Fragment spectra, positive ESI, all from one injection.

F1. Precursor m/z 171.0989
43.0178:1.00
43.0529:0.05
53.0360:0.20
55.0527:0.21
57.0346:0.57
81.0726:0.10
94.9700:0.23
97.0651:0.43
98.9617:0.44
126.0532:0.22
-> Small ions: 97.0651 C6H9O+.

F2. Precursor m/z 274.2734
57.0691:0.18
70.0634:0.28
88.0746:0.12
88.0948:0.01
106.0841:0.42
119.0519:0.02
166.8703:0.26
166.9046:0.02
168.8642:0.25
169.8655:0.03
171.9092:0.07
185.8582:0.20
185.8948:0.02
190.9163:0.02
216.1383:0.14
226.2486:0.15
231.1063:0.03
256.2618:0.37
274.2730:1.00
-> Ion C16H36NO2+, likely [M+H]+ of C16H35NO2; structure open.

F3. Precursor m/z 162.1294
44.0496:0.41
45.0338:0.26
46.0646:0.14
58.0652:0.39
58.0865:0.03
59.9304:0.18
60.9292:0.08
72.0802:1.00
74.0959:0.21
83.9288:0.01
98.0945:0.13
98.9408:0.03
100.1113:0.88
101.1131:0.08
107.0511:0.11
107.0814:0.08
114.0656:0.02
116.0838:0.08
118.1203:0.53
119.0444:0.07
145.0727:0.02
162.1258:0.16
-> Small ions: 100.1113 C6H14N+, 74.0959 C4H12N+, 72.0802 C4H10N+, 58.0652 C3H8N+, 46.0646 C2H8N+, 44.0496 C2H6N+.

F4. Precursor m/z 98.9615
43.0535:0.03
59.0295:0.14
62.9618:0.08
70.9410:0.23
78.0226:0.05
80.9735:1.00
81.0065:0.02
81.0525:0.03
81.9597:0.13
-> Likely inorganic or metal-containing ion.

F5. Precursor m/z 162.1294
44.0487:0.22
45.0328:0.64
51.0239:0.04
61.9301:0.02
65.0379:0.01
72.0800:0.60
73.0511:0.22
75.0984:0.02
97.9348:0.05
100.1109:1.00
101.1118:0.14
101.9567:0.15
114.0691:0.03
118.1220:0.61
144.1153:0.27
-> Small ions: 100.1109 C6H14N+, 72.0800 C4H10N+, 44.0487 C2H6N+.

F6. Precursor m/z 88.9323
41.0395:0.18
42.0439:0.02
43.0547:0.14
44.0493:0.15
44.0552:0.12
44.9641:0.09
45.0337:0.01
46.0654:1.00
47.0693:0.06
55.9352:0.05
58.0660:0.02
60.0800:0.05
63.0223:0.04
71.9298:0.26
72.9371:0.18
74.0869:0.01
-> Reads as iron adduct ion (FeHO2+).

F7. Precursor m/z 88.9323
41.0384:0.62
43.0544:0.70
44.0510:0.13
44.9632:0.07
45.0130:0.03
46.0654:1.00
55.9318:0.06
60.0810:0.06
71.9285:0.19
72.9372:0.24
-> Reads as iron adduct ion (FeHO2+).

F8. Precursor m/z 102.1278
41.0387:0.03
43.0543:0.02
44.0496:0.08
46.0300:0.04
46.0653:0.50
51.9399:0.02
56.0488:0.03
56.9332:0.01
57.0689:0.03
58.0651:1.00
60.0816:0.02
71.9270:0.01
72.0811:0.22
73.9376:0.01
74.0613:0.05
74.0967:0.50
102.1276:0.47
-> [M+H]+ of C6H15N, probably Triethylamine, CCN(CC)CC.
Ranked candidates for C6H15N [M+H]+: Triethylamine, CCN(CC)CC 0.80 | other 0.20
Peak formulas, by exact mass: 44.0496 = C2H6N+ | 46.0653 = C2H8N+ | 58.0651 = C3H8N+ | 72.0811 = C4H10N+ | 74.0967 = C4H12N+ | 102.1276 = C6H16N+ precursor

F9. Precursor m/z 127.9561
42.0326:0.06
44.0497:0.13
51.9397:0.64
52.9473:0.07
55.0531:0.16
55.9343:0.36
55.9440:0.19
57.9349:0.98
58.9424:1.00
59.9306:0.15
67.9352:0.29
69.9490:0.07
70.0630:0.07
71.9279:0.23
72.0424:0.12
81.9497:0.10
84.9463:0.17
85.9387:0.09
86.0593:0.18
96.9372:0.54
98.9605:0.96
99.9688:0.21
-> Likely inorganic or metal-containing ion.

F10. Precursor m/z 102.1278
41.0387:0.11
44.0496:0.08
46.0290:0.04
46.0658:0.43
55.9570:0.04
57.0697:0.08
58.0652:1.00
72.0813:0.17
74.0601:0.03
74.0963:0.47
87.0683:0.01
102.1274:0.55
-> [M+H]+ of C6H15N, probably Triethylamine, CCN(CC)CC.
Ranked candidates for C6H15N [M+H]+: Triethylamine, CCN(CC)CC 0.80 | other 0.20
Peak formulas, by exact mass: 41.0387 = C3H5+ | 44.0496 = C2H6N+ | 46.0658 = C2H8N+ | 57.0697 = C4H9+ | 58.0652 = C3H8N+ | 72.0813 = C4H10N+ | 74.0963 = C4H12N+ | 102.1274 = C6H16N+ precursor

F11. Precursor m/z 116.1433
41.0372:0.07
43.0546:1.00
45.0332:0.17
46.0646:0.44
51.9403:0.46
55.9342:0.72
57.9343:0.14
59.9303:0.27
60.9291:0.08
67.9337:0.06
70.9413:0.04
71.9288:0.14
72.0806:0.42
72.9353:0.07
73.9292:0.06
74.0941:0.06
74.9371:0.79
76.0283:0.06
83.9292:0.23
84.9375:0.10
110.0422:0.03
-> Ion C7H18N+, likely [M+H]+ of C7H17N; structure open. Much of the strong signal is not assigned to this ion.

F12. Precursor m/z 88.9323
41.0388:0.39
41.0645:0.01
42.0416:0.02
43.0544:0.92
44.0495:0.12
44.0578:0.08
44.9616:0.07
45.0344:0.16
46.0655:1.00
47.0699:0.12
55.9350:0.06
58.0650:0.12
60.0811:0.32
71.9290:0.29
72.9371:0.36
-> Reads as iron adduct ion (FeHO2+).

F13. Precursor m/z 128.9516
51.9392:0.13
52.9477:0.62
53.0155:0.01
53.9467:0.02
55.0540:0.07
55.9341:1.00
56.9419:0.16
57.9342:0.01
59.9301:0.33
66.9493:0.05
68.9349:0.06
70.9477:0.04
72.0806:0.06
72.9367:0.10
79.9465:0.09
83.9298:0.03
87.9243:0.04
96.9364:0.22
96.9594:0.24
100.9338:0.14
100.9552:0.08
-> Likely inorganic or metal-containing ion.

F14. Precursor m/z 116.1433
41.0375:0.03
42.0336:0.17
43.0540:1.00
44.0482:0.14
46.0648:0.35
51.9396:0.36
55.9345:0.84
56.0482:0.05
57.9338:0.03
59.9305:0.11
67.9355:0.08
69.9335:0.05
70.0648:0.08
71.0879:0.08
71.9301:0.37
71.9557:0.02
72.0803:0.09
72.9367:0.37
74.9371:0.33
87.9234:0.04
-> Ion C7H18N+, likely [M+H]+ of C7H17N; structure open. Much of the strong signal is not assigned to this ion.

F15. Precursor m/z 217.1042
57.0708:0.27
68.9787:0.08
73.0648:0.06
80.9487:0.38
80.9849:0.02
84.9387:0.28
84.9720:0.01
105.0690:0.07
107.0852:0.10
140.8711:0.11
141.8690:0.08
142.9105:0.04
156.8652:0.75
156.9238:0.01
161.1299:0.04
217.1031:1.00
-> Small ions: 107.0852 C8H11+, 105.0690 C8H9+, 73.0648 C4H9O+.

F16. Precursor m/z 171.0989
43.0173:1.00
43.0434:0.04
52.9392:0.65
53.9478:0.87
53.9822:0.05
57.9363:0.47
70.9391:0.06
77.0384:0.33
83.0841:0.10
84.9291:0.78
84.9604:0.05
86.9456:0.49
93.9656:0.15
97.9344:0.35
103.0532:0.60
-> No annotation.

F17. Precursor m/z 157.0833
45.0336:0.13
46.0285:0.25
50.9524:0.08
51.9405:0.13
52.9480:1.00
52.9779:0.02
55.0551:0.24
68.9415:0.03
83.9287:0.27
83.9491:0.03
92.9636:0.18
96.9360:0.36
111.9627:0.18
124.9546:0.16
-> Likely inorganic or metal-containing ion.

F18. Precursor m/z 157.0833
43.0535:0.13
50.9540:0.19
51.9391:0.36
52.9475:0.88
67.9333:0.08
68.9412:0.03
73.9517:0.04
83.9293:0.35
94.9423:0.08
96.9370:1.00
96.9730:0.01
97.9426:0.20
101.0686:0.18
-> Likely inorganic or metal-containing ion.

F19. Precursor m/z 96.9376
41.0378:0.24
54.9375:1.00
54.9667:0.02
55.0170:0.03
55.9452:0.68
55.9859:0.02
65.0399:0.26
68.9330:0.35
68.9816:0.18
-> Likely inorganic or metal-containing ion.

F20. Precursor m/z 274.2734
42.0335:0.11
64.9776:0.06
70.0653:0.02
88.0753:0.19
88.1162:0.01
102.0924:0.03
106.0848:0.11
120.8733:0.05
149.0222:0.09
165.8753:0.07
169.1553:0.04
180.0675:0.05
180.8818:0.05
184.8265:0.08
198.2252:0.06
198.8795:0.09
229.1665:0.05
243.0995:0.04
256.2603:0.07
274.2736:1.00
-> Tentatively Lauryldiethanolamine, CCCCCCCCCCCCN(CCO)CCO or a related isomer (C16H35NO2, [M+H]+).

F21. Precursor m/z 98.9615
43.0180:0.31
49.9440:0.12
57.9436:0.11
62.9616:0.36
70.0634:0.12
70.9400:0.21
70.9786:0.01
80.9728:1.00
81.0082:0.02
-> Likely inorganic or metal-containing ion.

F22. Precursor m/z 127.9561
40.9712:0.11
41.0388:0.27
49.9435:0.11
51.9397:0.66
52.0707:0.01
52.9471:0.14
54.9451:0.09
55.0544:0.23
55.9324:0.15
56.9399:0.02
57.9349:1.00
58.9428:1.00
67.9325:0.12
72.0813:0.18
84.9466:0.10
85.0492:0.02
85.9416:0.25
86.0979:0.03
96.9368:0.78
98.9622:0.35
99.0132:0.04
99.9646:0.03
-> Likely inorganic or metal-containing ion.

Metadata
Source: Homo sapiens
Mass spectrometer: 6545 Q-TOF LC/MS
Study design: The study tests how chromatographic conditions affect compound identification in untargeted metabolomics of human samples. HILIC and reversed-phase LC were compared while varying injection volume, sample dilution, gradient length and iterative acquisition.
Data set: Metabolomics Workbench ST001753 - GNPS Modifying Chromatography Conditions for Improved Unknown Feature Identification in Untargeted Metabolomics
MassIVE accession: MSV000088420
